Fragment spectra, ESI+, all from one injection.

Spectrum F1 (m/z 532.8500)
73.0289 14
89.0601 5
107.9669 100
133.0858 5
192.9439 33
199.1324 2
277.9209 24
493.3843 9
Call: Reads as inorganic or metal-containing ion. Retention time: 1109 s.

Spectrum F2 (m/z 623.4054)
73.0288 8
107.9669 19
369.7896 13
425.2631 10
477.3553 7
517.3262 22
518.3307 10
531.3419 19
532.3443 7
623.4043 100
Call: Low-mass fragments fit 73.0288 C3H5O2+. No formula scored well. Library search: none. Retention time: 1111 s.

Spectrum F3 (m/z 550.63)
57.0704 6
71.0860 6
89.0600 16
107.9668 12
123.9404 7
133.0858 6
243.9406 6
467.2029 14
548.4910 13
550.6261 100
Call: Low-mass fragments fit 89.0600 C4H9O2+, 71.0860 C5H11+, 57.0704 C4H9+. Possible markers: 89.0600 (polyethylene glycol unit). No formula scored well. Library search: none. Retention time: 1112 s.

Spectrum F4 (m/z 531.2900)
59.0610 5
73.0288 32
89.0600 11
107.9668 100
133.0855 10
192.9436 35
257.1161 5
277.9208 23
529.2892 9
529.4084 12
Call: Low-mass fragments fit 89.0600 C4H9O2+, 73.0288 C3H5O2+, 59.0610 C2H7N2+. No formula scored well. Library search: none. Retention time: 1120 s.

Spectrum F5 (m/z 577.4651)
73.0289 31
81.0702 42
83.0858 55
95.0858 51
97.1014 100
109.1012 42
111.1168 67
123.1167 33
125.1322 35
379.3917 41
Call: Low-mass fragments fit 125.1322 C9H17+, 123.1167 C9H15+, 111.1168 C8H15+, 109.1012 C8H13+, 97.1014 C7H13+, 95.0858 C7H11+, 83.0858 C6H11+, 81.0702 C6H9+, 73.0289 C3H5O2+. No formula scored well. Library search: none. Retention time: 1125 s.

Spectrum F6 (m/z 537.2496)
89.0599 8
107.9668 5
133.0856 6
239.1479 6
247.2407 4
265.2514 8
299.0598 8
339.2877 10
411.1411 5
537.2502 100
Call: Low-mass fragments fit 89.0599 C4H9O2+. Possible markers: 89.0599 (polyethylene glycol unit). No formula scored well. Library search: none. Retention time: 1127 s.

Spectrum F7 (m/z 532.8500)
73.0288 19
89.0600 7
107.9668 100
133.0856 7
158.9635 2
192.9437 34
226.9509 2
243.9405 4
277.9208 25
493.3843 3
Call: Reads as inorganic or metal-containing ion. Retention time: 1135 s.

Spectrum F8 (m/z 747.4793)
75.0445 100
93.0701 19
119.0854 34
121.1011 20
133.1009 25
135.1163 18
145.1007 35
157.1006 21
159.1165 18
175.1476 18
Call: Low-mass fragments fit 133.1009 C10H13+, 121.1011 C9H13+, 119.0854 C9H11+, 93.0701 C7H9+, 75.0445 C3H7O2+. No formula scored well. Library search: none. Retention time: 1135 s.

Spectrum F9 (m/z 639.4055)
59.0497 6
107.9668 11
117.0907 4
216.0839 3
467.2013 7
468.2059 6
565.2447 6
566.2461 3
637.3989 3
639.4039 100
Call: Low-mass fragments fit 59.0497 C3H7O+. No formula scored well. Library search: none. Retention time: 1137 s.

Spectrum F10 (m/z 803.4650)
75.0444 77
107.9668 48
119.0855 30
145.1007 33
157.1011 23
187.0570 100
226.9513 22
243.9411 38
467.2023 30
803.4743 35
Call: Low-mass fragments fit 157.1011 C12H13+, 119.0855 C9H11+, 75.0444 C3H7O2+. No formula scored well. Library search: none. Retention time: 1139 s.

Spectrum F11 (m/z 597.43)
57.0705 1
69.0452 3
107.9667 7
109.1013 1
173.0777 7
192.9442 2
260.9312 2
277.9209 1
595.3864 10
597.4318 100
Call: Low-mass fragments fit 109.1013 C8H13+, 69.0452 C3H5N2+, 57.0705 C4H9+. No formula scored well. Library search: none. Retention time: 1140 s.

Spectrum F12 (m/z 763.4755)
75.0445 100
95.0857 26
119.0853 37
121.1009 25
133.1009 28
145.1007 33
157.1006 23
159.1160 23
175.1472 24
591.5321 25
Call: Low-mass fragments fit 133.1009 C10H13+, 121.1009 C9H13+, 119.0853 C9H11+, 95.0857 C7H11+, 75.0445 C3H7O2+. No formula scored well. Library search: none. Retention time: 1140 s.

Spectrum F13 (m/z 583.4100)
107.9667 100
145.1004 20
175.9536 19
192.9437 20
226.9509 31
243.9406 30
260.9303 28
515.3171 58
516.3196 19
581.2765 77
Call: No formula scored well. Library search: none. Retention time: 1142 s.

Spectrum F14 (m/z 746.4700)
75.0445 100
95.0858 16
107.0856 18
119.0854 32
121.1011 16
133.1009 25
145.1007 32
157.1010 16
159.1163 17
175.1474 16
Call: Low-mass fragments fit 157.1010 C12H13+, 133.1009 C10H13+, 121.1011 C9H13+, 119.0854 C9H11+, 107.0856 C8H11+, 95.0858 C7H11+, 75.0445 C3H7O2+. No formula scored well. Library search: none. Retention time: 1143 s.

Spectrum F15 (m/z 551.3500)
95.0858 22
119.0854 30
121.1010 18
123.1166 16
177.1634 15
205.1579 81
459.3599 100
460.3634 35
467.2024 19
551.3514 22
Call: Low-mass fragments fit 123.1166 C9H15+, 121.1010 C9H13+, 119.0854 C9H11+, 95.0858 C7H11+. No formula scored well. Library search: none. Retention time: 1145 s.

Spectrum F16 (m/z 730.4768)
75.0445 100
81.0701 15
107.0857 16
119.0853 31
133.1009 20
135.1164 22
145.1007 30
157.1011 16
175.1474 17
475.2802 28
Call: Low-mass fragments fit 157.1011 C12H13+, 133.1009 C10H13+, 119.0853 C9H11+, 107.0857 C8H11+, 81.0701 C6H9+, 75.0445 C3H7O2+. No formula scored well. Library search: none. Retention time: 1147 s.

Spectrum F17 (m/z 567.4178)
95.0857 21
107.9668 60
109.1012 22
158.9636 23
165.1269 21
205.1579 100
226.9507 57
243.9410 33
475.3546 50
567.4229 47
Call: Low-mass fragments fit 109.1012 C8H13+, 95.0857 C7H11+. No formula scored well. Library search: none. Retention time: 1151 s.

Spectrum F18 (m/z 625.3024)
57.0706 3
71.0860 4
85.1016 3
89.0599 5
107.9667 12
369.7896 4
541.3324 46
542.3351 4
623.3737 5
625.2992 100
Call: Low-mass fragments fit 89.0599 C4H9O2+, 85.1016 C6H13+, 71.0860 C5H11+, 57.0706 C4H9+. No formula scored well. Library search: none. Retention time: 1158 s.

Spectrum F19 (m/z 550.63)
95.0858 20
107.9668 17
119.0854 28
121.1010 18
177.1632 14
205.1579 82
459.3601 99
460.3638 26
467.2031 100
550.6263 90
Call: Low-mass fragments fit 121.1010 C9H13+, 119.0854 C9H11+, 95.0858 C7H11+. No formula scored well. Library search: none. Retention time: 1158 s.

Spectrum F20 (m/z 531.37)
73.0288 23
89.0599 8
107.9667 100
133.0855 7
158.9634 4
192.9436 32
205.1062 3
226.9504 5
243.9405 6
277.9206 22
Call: Low-mass fragments fit 89.0599 C4H9O2+, 73.0288 C3H5O2+. No formula scored well. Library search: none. Retention time: 1159 s.

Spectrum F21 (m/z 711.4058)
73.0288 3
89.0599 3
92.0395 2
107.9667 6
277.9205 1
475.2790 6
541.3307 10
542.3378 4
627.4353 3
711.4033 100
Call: Low-mass fragments fit 89.0599 C4H9O2+, 73.0288 C3H5O2+. Possible markers: 89.0599 (polyethylene glycol unit). No formula scored well. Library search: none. Retention time: 1160 s.

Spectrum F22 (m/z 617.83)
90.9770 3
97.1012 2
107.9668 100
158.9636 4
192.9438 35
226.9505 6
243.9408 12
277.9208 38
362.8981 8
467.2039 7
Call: Reads as inorganic or metal-containing ion. Retention time: 1160 s.

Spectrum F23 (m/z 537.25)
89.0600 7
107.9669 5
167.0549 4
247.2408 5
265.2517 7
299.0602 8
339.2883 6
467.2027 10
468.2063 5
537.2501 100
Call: Low-mass fragments fit 89.0600 C4H9O2+. Possible markers: 89.0600 (polyethylene glycol unit). No formula scored well. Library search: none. Retention time: 1161 s.

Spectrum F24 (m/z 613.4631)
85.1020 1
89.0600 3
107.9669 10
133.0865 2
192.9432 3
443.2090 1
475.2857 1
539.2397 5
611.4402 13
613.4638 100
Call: Low-mass fragments fit 133.0865 C6H13O3+, 89.0600 C4H9O2+, 85.1020 C6H13+. Possible markers: 89.0600 (polyethylene glycol unit). No formula scored well. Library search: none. Retention time: 1165 s.

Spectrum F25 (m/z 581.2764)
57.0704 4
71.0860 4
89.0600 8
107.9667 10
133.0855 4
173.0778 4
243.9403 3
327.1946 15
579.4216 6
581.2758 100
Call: Low-mass fragments fit 89.0600 C4H9O2+, 71.0860 C5H11+, 57.0704 C4H9+. Possible markers: 89.0600 (polyethylene glycol unit). No formula scored well. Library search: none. Retention time: 1167 s.

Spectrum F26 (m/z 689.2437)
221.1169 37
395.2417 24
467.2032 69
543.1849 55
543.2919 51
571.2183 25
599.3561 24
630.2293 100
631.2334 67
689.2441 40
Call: No formula scored well. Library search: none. Retention time: 1169 s.

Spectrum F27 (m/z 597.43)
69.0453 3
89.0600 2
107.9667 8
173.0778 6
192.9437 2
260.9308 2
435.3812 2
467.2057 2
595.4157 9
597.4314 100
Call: Low-mass fragments fit 89.0600 C4H9O2+, 69.0453 C3H5N2+. Possible markers: 89.0600 (polyethylene glycol unit). No formula scored well. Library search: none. Retention time: 1173 s.

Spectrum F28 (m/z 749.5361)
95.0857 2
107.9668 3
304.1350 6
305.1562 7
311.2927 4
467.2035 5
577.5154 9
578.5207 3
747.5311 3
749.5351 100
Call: Low-mass fragments fit 95.0857 C7H11+. No formula scored well. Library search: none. Retention time: 1174 s.

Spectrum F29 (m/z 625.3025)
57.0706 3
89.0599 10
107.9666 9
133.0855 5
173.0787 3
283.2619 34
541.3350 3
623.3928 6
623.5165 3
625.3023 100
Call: Low-mass fragments fit 89.0599 C4H9O2+, 57.0706 C4H9+. Possible markers: 89.0599 (polyethylene glycol unit). No formula scored well. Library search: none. Retention time: 1179 s.

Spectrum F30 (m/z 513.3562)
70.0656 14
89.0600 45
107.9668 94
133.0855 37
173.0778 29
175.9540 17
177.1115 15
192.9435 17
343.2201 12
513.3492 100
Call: Low-mass fragments fit 89.0600 C4H9O2+, 70.0656 C4H8N+. Possible markers: 89.0600 (polyethylene glycol unit). No formula scored well. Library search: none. Retention time: 1182 s.

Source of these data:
Sample origin: Nostoc punctiforme
MS platform: Q Exactive
Preparation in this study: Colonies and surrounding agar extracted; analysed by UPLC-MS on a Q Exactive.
Genotype: pks2 knockout
Strain: ATCC 29133 (PCC 73102)
Extract: colony and surrounding agar
Data set: Nostoc punctiforme ATCC 29133
